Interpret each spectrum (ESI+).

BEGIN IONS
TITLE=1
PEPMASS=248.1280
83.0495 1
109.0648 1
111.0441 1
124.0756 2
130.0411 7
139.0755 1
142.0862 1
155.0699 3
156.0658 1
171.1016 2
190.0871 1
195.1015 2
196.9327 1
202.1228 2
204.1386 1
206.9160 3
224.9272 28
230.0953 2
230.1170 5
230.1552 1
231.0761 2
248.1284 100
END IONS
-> Ion formula probably C14H18NO3+. Elutes at 1.7 min.

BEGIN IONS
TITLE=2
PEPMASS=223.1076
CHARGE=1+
93.0702 3 C7H9+
107.0857 3 C8H11+
120.0810 8 C8H10N+
121.1013 3 C9H13+
135.0804 3
136.0756 4 C8H10NO+ (C3H5NO2 lost)
149.0235 6 C8H5O3+ (C3H10N2 lost)
161.1068 5 C10H13N2+ (CH2O3 lost)
163.0868 5 C9H11N2O+ (C2H4O2 lost)
163.1115 4
164.0707 5 C9H10NO2+ (C2H5NO lost)
165.0336 3
176.9806 7
177.0900 3
177.1028 9 C10H13N2O+ (CH2O2 lost)
178.0863 9 C10H12NO2+ (CH3NO lost)
178.9710 19
179.0817 4 C9H11N2O2+ (C2H4O lost)
179.1179 3 C10H15N2O+ (CO2 lost)
181.0976 3 C9H13N2O2+ (C2H2O lost)
191.0814 5 C10H11N2O2+ (CH4O lost)
194.9660 3
199.9966 7
205.0628 3
205.0971 49 C11H13N2O2+ (H2O lost)
205.1353 8
206.0812 4 C11H12NO3+ (NH3 lost)
223.1081 100 C11H15N2O3+ precursor
END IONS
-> Likely formula C11H14N2O3 ([M+H]+, ion C11H15N2O3+). Elutes at 1.7 min.

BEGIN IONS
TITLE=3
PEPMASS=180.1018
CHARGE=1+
85.0287 2 C4H5O2+ (C6H9N lost)
91.0544 2 C7H7+ (C3H7NO2 lost)
113.0596 2 C6H9O2+ (C4H5N lost)
119.0603 3
120.0810 5 C8H10N+ (C2H4O2 lost)
121.0645 3 C8H9O+ (C2H5NO lost)
121.0883 2
122.0597 2 C7H8NO+ (C3H6O lost)
134.0595 2 C8H8NO+ (C2H6O lost)
134.0963 15 C9H12N+ (CH2O2 lost)
136.0751 2 C8H10NO+ (C2H4O lost)
138.0908 2 C8H12NO+ (C2H2O lost)
148.0756 9 C9H10NO+ (CH4O lost)
152.0698 2
152.1068 6 C9H14NO+ (CO lost)
162.0551 3
162.0912 43 C10H12NO+ (H2O lost)
162.1275 6
163.0859 3
174.9842 2
180.1011 100 C10H14NO2+ precursor
END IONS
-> Likely formula C10H13NO2 ([M+H]+, ion C10H14NO2+). Elutes at 1.7 min.

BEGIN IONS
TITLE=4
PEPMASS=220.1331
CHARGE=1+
83.0495 2 C5H7O+
84.0450 3 C4H6NO+
86.0605 1 C4H8NO+
88.0762 6 C4H10NO+
98.0601 1 C5H8NO+
100.0759 2 C5H10NO+
110.0604 2 C6H8NO+
111.0444 5 C6H7O2+
118.0866 2 C5H12NO2+
126.0552 5 C6H8NO2+ (C7H10 lost)
126.0916 2 C7H12NO+ (C6H6O lost)
128.0708 7 C6H10NO2+ (C7H8 lost)
132.1020 7 C6H14NO2+ (C7H4 lost)
138.0912 1 C8H12NO+ (C5H6O lost)
152.0705 1 C8H10NO2+ (C5H8 lost)
156.1015 1 C8H14NO2+ (C5H4 lost)
170.0810 5
174.0903 2
174.1275 2 C12H16N+ (CH2O2 lost)
175.0866 2
188.0928 4
196.9692 3
201.9679 1
202.0833 1
202.0984 2 C13H14O2+•
202.1222 8 C13H16NO+ (H2O lost)
203.0813 1
220.1326 100 C13H18NO2+ precursor
END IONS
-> Likely formula C13H17NO2 ([M+H]+, ion C13H18NO2+). Elutes at 1.6 min.

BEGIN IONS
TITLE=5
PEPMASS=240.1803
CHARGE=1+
89.0602 60 C4H9O2+
90.0635 5
107.0707 4 C4H11O3+
133.0860 37
148.0871 5
151.0966 7 C6H15O4+ (C4H11NO lost)
166.0976 14
177.1131 6 C8H17O4+ (C2H9NO lost)
188.9730 8
194.1180 4
195.1230 100 C8H19O5+ (C2H7N lost)
208.1086 14
216.9677 11
222.1098 8
222.1476 10
223.1091 6
END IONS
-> [M+NH4]+ of C10H22O5; best candidate, uncertain: 3,6,9,12-Tetraoxatetradecan-1-ol, CCOCCOCCOCCOCCO. Likely class: Organooxygen compounds. Elutes at 1.7 min.
Candidates for C10H22O5 [M+NH4]+, with the chance of each: 3,6,9,12-Tetraoxatetradecan-1-ol, CCOCCOCCOCCOCCO (0.58); 2-[2-[2-(1-ethoxyethoxy)ethoxy]ethoxy]ethanol, CCOC(C)OCCOCCOCCO (0.03); something else (0.39)

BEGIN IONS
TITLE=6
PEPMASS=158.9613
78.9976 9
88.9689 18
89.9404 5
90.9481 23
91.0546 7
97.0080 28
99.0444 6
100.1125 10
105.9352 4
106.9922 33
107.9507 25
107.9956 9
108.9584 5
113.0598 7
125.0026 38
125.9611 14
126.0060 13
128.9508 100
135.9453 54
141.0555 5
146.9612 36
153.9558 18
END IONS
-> Likely iron adduct ion: FeC3H5NO3+. Elutes at 1.7 min.

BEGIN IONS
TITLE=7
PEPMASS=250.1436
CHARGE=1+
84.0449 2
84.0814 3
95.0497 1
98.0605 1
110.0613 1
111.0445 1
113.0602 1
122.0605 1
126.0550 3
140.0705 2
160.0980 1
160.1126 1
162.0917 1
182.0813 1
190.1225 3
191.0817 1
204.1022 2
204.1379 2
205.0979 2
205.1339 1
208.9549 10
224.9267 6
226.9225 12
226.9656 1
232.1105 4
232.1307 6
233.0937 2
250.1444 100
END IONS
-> Ion formula probably C14H20NO3+. Elutes at 1.6 min.

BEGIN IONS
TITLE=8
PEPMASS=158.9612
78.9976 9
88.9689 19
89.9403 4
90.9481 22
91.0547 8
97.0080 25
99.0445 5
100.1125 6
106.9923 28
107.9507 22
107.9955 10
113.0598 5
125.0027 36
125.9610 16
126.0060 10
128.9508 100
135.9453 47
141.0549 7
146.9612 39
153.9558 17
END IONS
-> Reads as inorganic or metal-containing ion. Elutes at 1.8 min.

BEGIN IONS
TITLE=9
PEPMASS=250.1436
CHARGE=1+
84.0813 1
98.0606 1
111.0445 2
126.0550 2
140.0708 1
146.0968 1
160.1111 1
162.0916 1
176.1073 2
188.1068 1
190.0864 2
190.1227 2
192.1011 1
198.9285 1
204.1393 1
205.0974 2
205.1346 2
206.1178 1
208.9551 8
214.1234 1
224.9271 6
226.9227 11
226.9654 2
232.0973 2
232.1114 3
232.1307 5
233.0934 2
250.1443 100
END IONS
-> Ion formula probably C14H20NO3+. Elutes at 1.8 min.

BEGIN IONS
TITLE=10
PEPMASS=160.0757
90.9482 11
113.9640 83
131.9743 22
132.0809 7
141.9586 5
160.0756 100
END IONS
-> Ion formula probably C10H10NO+. May be an in-source fragment. Much of the strong signal is not assigned to this ion. Elutes at 1.6 min.

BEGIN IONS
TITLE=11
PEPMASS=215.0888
81.0704 6 C6H9+
86.0605 5
86.0971 6
87.0559 6
93.0706 4 C7H9+
95.0498 6 C6H7O+
99.0447 4 C5H7O2+
109.0650 8 C7H9O+
111.0445 4 C6H7O2+
112.0761 5
114.0556 5
116.0708 7
123.0807 4
137.0599 4 C8H9O2+ (H7NaO3 lost)
139.0726 93 C6H12NaO2+ (C2H4O3 lost)
151.0728 27 C7H12NaO2+ (CH2O2 + H2O lost)
151.1120 5
153.0880 7 C7H14NaO2+ (CH2O3 lost)
163.0181 5
170.1177 4
196.9618 19
197.1292 7
198.0584 4
198.1121 8
215.0889 100 C8H16NaO5+ precursor
END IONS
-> Ion formula probably C8H16NaO5+. Elutes at 1.7 min.

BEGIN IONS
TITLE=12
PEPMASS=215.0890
81.0704 4 C6H9+
83.0496 4 C5H7O+
84.0813 3
86.0972 4
87.0559 4
95.0498 4 C6H7O+
98.0605 4
107.0863 3 C8H11+
109.0651 6 C7H9O+
112.0761 4
114.0553 3
116.0708 9
139.0727 71 C6H12NaO2+ (C2H4O3 lost)
151.0729 26 C7H12NaO2+ (CH2O2 + H2O lost)
153.0884 9 C7H14NaO2+ (CH2O3 lost)
155.0824 4
156.0656 3
163.0183 4
170.0812 3
170.1179 3
173.0923 3
196.9615 19
197.1298 8
198.0580 4
198.1125 6
215.0890 100 C8H16NaO5+ precursor
END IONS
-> Ion formula probably C8H16NaO5+. Elutes at 1.6 min.

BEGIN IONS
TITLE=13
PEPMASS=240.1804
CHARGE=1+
89.0602 56 C4H9O2+
90.0636 5
107.0706 5 C4H11O3+
133.0860 33
138.1025 4
139.0865 5
148.0870 6
149.0712 5
151.0967 6 C6H15O4+ (C4H11NO lost)
166.0978 15
177.1121 6 C8H17O4+ (C2H9NO lost)
180.1383 5
181.0975 6
182.1178 6
188.9731 12
194.1301 4
195.1233 100 C8H19O5+ (C2H7N lost)
196.9617 5
198.9570 9
206.9839 5
208.1091 15
216.9679 26
222.1132 11
222.1462 13
223.1088 10
END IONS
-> [M+NH4]+ of C10H22O5; best candidate, uncertain: 3,6,9,12-Tetraoxatetradecan-1-ol, CCOCCOCCOCCOCCO. Likely class: Organooxygen compounds. Elutes at 1.6 min.
Candidates for C10H22O5 [M+NH4]+, with the chance of each: 3,6,9,12-Tetraoxatetradecan-1-ol, CCOCCOCCOCCOCCO (0.57); 2-[2-[2-(1-ethoxyethoxy)ethoxy]ethoxy]ethanol, CCOC(C)OCCOCCOCCO (0.03); something else (0.40)

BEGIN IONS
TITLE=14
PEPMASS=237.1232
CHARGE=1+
87.0446 2 C4H7O2+
95.0497 2 C6H7O+
107.0858 2 C8H11+
120.0810 7 C8H10N+
133.1012 2
138.0556 3 C7H8NO2+ (C5H9NO lost)
146.0600 8 C9H8NO+ (C3H9NO2 lost)
150.0916 2 C9H12NO+ (C3H5NO2 lost)
164.0705 7 C9H10NO2+ (C3H7NO lost)
172.9527 2
175.1228 3 C11H15N2+ (CH2O3 lost)
176.1074 2 C11H14NO+ (CH3NO2 lost)
177.0661 2 C9H9N2O2+ (C3H8O lost)
177.1037 3
178.0859 3 C10H12NO2+ (C2H5NO lost)
191.0824 3 C10H11N2O2+ (C2H6O lost)
191.1192 5 C11H15N2O+ (CH2O2 lost)
192.1011 6
193.1340 2 C11H17N2O+ (CO2 lost)
194.0965 2
205.0963 3
208.9551 2
209.1295 2 C11H17N2O2+ (CO lost)
219.0765 4
219.1129 21 C12H15N2O2+ (H2O lost)
219.1502 2
220.0956 5
237.1244 100 C12H17N2O3+ precursor
END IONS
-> Likely formula C12H16N2O3 ([M+H]+, ion C12H17N2O3+). Elutes at 1.8 min.

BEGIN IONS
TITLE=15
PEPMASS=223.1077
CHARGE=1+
83.0498 3 C5H7O+
107.0860 3 C8H11+
110.0714 3
120.0810 7 C8H10N+
135.0803 3
136.0758 4 C8H10NO+ (C3H5NO2 lost)
149.0236 6 C8H5O3+ (C3H10N2 lost)
150.0551 3 C8H8NO2+ (C3H7NO lost)
161.1075 6 C10H13N2+ (CH2O3 lost)
163.0748 3 C10H11O2+ (CH4N2O lost)
163.0866 7 C9H11N2O+ (C2H4O2 lost)
163.1119 4
164.0710 4 C9H10NO2+ (C2H5NO lost)
176.9811 9
177.1026 9 C10H13N2O+ (CH2O2 lost)
177.1276 3
178.0859 5 C10H12NO2+ (CH3NO lost)
178.9712 23
179.0818 4 C9H11N2O2+ (C2H4O lost)
179.1179 4 C10H15N2O+ (CO2 lost)
187.0871 3 C11H11N2O+ (2 H2O lost)
191.0815 4 C10H11N2O2+ (CH4O lost)
194.9662 3
199.9969 6
205.0972 56 C11H13N2O2+ (H2O lost)
205.1369 5
206.0794 4
223.1082 100 C11H15N2O3+ precursor
END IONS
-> Likely formula C11H14N2O3 ([M+H]+, ion C11H15N2O3+). Elutes at 1.6 min.

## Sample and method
Source given for the study: environmental samples
Mass spectrometer: Q Exactive
Preparation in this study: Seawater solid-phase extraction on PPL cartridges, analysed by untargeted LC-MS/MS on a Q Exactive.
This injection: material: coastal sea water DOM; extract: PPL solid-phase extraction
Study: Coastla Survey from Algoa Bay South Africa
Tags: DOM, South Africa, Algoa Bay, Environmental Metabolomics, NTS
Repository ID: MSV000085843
